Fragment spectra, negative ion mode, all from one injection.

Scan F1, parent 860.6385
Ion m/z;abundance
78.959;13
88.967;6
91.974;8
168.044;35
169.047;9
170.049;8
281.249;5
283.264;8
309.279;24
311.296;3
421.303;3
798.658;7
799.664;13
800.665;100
Best ion formula, uncertain: C47H91NO10P-. The spectrum may be mixed. RT = 14.8 min Collision energy 27.5.

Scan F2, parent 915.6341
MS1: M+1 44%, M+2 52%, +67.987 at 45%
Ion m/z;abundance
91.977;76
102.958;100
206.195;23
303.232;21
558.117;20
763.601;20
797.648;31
Best ion formula, uncertain: C48H94ClN2NaO8P-. This ion alone may not settle the call. RT = 14.8 min Collision energy 27.5.

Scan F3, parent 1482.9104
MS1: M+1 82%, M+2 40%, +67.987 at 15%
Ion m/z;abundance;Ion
306.084;99;C11H16NO9-
368.892;27;
414.281;25;
554.340;28;
618.138;28;
1175.813;42;
1482.906;100;precursor
Best ion formula, uncertain: C73H132N3O27-. This scan alone may not settle the call. RT = 14.5 min Collision energy 27.5.
Chance of each structure for C73H133N3O27 [M-H]-: CCCCCCCCCCCCCC=CC(O)C(COC1OC(CO)C(OC2OC(CO)C(OC3OC(CO)C(O)C(O)C3NC(C)=O)C(OC3(C(=O)O)CC(O)C(NC(=O)CO)C(C(O)C(O)CO)O3)C2O)C(O)C1O)NC(=O)CCCCCCCCCCCCCCCCCCCCCCC 14%; GM2 t18:0/24:1, CCCCCCCCC=CCCCCCCCCCCCCCC(=O)NC(COC1OC(CO)C(OC2OC(CO)C(OC3OC(CO)C(O)C(O)C3NC(C)=O)C(OC3(C(=O)O)CC(O)C(NC(C)=O)C(C(O)C(O)CO)O3)C2O)C(O)C1O)C(O)C(O)CCCCCCCCCCCCCC 3%; other 83%

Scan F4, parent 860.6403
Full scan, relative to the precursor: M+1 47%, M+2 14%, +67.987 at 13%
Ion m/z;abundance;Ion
91.971;7;
91.978;13;
105.927;4;
168.044;8;C4H11NO4P-
281.249;100;C18H33O2-
283.265;24;C18H35O2-
309.280;67;C20H37O2-
309.869;4;
311.296;35;C20H39O2-
375.088;4;
382.031;4;
560.568;5;
744.710;4;
800.651;9;
Ion C47H91NO10P-, likely [M+HCOO]- of C46H90NO8P; structure open. Likely class: Glycerophospholipids. RT = 15.2 min Collision energy 27.5.

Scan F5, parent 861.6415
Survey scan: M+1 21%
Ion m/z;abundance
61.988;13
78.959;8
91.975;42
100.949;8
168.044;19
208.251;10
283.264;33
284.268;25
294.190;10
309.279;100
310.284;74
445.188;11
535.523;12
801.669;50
The ion is C47H91NO10P-. The selected precursor is its M+1 isotope peak. RT = 14.9 min Collision energy 27.5.

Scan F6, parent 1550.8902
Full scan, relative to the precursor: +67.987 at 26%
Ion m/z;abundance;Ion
125.377;8;
132.888;7;
158.047;12;C6H8NO4-
182.805;7;
217.989;8;
262.093;10;
306.084;61;
328.065;37;
428.467;10;
849.831;11;
1175.824;37;
1482.900;100;
[M-H+HCOONa]- of C73H133N3O27; a weak lead is CCCCCCCCCCCCCC=CC(O)C(COC1OC(CO)C(OC2OC(CO)C(OC3OC(CO)C(O)C(O)C3NC(C)=O)C(OC3(C(=O)O)CC(O)C(NC(=O)CO)C(C(O)C(O)CO)O3)C2O)C(O)C1O)NC(=O)CCCCCCCCCCCCCCCCCCCCCCC or something close to it. This ion alone may not settle the call. RT = 14.8 min Collision energy 27.5.

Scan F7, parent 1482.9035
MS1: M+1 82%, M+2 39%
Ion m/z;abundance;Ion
113.026;7;C5H5O3-
116.037;7;C4H6NO3-
119.036;5;C4H7O4-
143.036;6;C6H7O4-
154.052;8;C7H8NO3-
158.047;19;C6H8NO4-
186.042;5;C7H8NO5-
218.067;9;C8H12NO6-
262.093;11;C10H16NO7-
306.083;100;C11H16NO9-
648.632;11;
972.736;11;
1175.815;25;
1482.906;100;precursor
Best ion formula, uncertain: C73H132N3O27-. RT = 14.9 min Collision energy 27.5.

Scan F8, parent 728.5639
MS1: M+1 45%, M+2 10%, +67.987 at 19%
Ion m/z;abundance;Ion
52.946;2;
57.083;2;
68.978;2;
91.977;8;
281.218;5;
281.249;100;C18H33O2-
339.071;3;
392.846;3;
446.300;3;
464.314;8;C23H47NO6P-
474.513;3;
617.795;3;
723.305;3;
728.565;3;precursor
Best ion formula, uncertain: C41H79NO7P-. RT = 14.5 min Collision energy 27.5.

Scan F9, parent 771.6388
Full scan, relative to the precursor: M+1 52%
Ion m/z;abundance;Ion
59.943;2;
78.959;31;O3P-
91.978;5;
130.065;2;
143.934;2;
160.175;2;
168.044;97;C4H11NO4P-
194.065;2;
502.172;2;
684.479;2;
697.406;2;
771.638;100;precursor
Ion C44H88N2O6P-, likely [M-H]- of C44H89N2O6P; structure open. Likely class: Sphingolipids. RT = 15.1 min Collision energy 27.5.

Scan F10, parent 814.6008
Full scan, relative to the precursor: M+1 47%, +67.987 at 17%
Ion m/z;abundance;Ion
59.014;7;C2H3O2-
89.025;12;C3H5O3-
91.976;28;
101.025;12;C4H5O3-
113.026;7;C5H5O3-
119.036;6;C4H7O4-
198.868;5;
279.233;100;
522.071;5;
606.587;10;
814.606;7;precursor
Best ion formula, uncertain: C43H86NNaO9P-. This ion alone may not settle the call. RT = 14.6 min Collision energy 27.5.

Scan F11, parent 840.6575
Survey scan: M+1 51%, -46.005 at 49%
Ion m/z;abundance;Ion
59.014;59;C2H3O2-
71.014;40;C3H3O2-
89.025;54;C3H5O3-
91.975;100;
101.025;49;C4H5O3-
119.036;45;C4H7O4-
157.051;25;C7H9O4-
257.738;25;
333.280;36;C22H37O2-
549.469;29;
626.424;28;
632.599;72;C41H78NO3-
Best ion formula, uncertain: C48H90NO10-. RT = 14.9 min Collision energy 27.5.

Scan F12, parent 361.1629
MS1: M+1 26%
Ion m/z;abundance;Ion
71.014;7;C3H3O2-
91.972;14;
91.978;31;
102.120;6;
220.149;7;
221.155;56;C14H21O2-
236.106;100;
293.176;16;
Ion C18H26NaO6-, likely [M-H+HCOONa]- of C17H26O4; structure open. This ion alone may not settle the call. RT = 14.8 min Collision energy 27.5.

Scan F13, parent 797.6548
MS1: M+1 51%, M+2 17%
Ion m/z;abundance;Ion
78.959;36;O3P-
87.905;6;
91.973;21;
91.979;8;
95.951;7;
168.044;100;C4H11NO4P-
377.044;6;
535.467;7;
797.656;96;precursor
Likely the lipid SM 41:2;O2 (C46H91N2O6P, [M-H]-). RT = 15.1 min Collision energy 27.5.

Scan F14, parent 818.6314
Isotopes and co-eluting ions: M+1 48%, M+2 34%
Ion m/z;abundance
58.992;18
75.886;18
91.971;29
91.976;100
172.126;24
Likely the lipid HexCer 40:1;O2 (C46H89NO8, [M+Cl]-). This ion alone may not settle the call. RT = 15.4 min Collision energy 27.5.

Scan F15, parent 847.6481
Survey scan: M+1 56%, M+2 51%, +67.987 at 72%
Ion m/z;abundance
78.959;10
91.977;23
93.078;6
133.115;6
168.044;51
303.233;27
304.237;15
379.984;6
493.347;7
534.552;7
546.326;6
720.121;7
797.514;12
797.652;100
Best ion formula, uncertain: C47H93ClN2O6P-. RT = 14.8 min Collision energy 27.5.

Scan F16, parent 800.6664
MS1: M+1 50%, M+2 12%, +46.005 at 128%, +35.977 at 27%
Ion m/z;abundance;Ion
59.014;73;C2H3O2-
71.014;58;C3H3O2-
85.996;30;
89.025;100;C3H5O3-
91.972;60;
91.978;44;
101.025;40;C4H5O3-
119.036;62;C4H7O4-
232.094;28;
245.750;29;
339.327;35;C22H43O2-
394.367;61;C25H48NO2-
587.218;27;
638.605;34;
A weak lead: HexCer 40:0;O3, C46H91NO9, [M-H]-. RT = 14.6 min Collision energy 27.5.

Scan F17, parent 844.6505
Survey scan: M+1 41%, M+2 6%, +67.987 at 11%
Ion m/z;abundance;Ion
62.941;8;
91.976;32;
132.969;9;C3H2O4P-
268.338;10;
279.233;100;C18H31O2-
522.392;13;C27H57NO6P-
784.635;12;
A weak lead: PC O-38:2, C46H90NO7P, [M+HCOO]-. RT = 15.0 min Collision energy 27.5.

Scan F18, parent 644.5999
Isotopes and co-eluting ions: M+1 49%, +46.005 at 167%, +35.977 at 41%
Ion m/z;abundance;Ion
63.931;18;
72.051;20;
91.975;66;
215.888;23;
237.223;27;C16H29O-
384.245;30;
388.359;100;C26H46NO-
390.375;98;C26H48NO-
614.587;43;C41H76NO2- loss of CH2O
644.603;49;precursor
Ion C42H78NO3-, likely [M-H]- of C42H79NO3; structure open. Likely class: Sphingolipids. RT = 15.3 min Collision energy 27.5.

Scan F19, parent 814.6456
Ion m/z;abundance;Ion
59.014;8;C2H3O2-
89.025;12;C3H5O3-
91.972;10;
91.978;15;
101.025;7;C4H5O3-
103.907;5;
119.036;6;C4H7O4-
279.233;100;C18H31O2-
333.064;6;
531.066;6;
606.584;17;C39H76NO3-
Best ion formula, uncertain: C46H88NO10-. This ion alone may not settle the call. The spectrum may be mixed. RT = 14.5 min Collision energy 27.5.

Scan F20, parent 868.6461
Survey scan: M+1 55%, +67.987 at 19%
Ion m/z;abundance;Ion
66.912;5;
91.126;6;
91.975;25;
259.243;10;C19H31-
303.233;100;C20H31O2-
522.394;15;C27H57NO6P-
536.063;7;
A weak lead: PC O-40:4, C48H90NO7P, [M+HCOO]-. RT = 14.7 min Collision energy 27.5.

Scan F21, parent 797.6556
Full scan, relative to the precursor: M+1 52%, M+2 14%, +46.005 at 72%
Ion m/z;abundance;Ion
78.959;29;O3P-
91.973;12;
168.044;96;C4H11NO4P-
797.655;100;precursor
Likely the lipid SM 41:2;O2 (C46H91N2O6P, [M-H]-). RT = 14.7 min Collision energy 27.5.

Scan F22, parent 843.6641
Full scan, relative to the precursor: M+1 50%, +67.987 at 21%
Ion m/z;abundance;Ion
78.960;13;O3P-
87.075;5;
91.972;5;
91.978;8;
168.044;39;C4H11NO4P-
191.220;3;
343.948;3;
660.816;3;
732.938;3;
783.640;100;C45H88N2O6P- loss of C2H4O2
Likely the lipid SM 41:2;O2 (C46H91N2O6P, [M+HCOO]-). RT = 14.6 min Collision energy 27.5.

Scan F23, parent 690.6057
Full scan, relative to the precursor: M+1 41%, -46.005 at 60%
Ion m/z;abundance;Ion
91.975;100;
91.980;28;
95.106;30;
167.951;28;
191.894;28;
243.300;29;
525.757;32;
556.581;31;C39H74N-
644.598;50;C42H78NO3- loss of CH2O2
Best ion formula, uncertain: C43H80NO5-. RT = 15.3 min Collision energy 27.5.

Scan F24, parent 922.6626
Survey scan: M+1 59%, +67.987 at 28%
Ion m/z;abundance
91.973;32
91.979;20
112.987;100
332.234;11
Likely the lipid HexCer 42:2;O2 (C48H91NO8, [M+CF3COO]-). This ion alone may not settle the call. RT = 15.3 min Collision energy 27.5.

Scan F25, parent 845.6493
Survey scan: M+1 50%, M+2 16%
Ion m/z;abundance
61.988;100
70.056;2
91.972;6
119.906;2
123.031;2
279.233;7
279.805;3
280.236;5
Best ion formula, uncertain: C47H91NO9P-. The selected precursor is its M+1 isotope peak. RT = 15.4 min Collision energy 27.5.

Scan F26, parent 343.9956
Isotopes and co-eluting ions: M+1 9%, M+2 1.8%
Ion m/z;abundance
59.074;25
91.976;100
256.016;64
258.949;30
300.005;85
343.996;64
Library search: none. Ranked ion formulas (unconfirmed): C7H11N3O9PS- (85% of fragment height). Losses from the precursor: CO2 to 300.005. RT = 14.5 min Collision energy 27.5.

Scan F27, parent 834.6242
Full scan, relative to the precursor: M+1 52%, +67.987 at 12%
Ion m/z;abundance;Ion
78.959;2;
91.977;7;
127.157;1;
168.044;9;C4H11NO4P-
255.234;2;
283.232;3;
283.264;100;C18H35O2-
283.297;2;
292.049;2;
311.297;2;
508.339;3;
774.650;17;
Likely the lipid PC 36:0 (C44H88NO8P, [M+HCOO]-). RT = 15.1 min Collision energy 27.5.

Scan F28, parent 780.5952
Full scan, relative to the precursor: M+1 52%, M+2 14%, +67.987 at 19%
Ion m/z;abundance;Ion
91.974;8;
239.019;3;
261.815;2;
287.275;2;
306.360;2;
331.265;100;C22H35O2-
331.305;4;
448.319;3;
466.330;9;C23H49NO6P-
579.887;3;
618.803;3;
Likely the lipid PE O-40:4 (C45H84NO7P, [M-H]-). RT = 14.4 min Collision energy 27.5.

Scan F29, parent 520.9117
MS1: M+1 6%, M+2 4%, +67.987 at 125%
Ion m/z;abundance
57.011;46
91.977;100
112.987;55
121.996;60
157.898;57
Likely inorganic or metal-containing ion. RT = 14.5 min Collision energy 27.5.

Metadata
MS platform: Thermo Q Exactive Orbitrap
Study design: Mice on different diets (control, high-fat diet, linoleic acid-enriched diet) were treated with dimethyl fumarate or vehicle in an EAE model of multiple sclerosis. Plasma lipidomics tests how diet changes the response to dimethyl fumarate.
Run type: pooled QC
This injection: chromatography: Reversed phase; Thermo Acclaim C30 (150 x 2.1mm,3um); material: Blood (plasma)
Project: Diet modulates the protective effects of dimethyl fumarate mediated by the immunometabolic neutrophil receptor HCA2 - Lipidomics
